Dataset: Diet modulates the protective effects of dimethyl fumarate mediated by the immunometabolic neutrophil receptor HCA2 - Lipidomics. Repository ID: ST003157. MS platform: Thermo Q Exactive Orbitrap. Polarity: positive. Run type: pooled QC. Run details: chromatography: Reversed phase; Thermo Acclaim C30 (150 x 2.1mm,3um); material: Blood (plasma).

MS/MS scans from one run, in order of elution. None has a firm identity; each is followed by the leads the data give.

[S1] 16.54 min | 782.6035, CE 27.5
57.0344, 4 = C3H5O+
57.0707, 8 = C4H9+
71.0861, 9 = C5H11+
85.1019, 10 = C6H13+
91.9498, 12
120.9669, 8
135.0040, 5
164.0091, 18 = C2H8NNaO4P+
184.0740, 100
201.2167, 4
245.2940, 4
619.6052, 14
716.9510, 4
Ion formula probably C43H86NNaO7P+. (p = 0.50) The spectrum may be mixed.

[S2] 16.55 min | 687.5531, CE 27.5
57.0704, 8 = C4H9+
71.0859, 4 = C5H11+
81.0702, 4 = C6H9+
83.0860, 4 = C6H11+
95.0857, 8 = C7H11+
109.1019, 8 = C8H13+
127.1124, 5 = C8H15O+
155.1439, 3 = C10H19O+
183.1753, 10 = C12H23O+
383.3160, 13
405.2990, 11
411.3491, 5 = C25H47O4+
433.3306, 5
439.3804, 8
461.3602, 8 = C27H50NaO4+
465.3958, 20
487.3780, 20 = C29H52NaO4+
493.4256, 7
515.4083, 7 = C31H56NaO4+
521.4609, 9 = C33H61O4+
543.4406, 5 = C33H60NaO4+
687.5562, 100 = C41H76NaO6+ precursor
Ion formula probably C41H76NaO6+.

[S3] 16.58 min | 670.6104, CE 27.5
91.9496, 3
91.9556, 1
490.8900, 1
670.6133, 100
Ion formula C42H81NNaO3+; adduct and structure open. This ion alone may not settle the call.
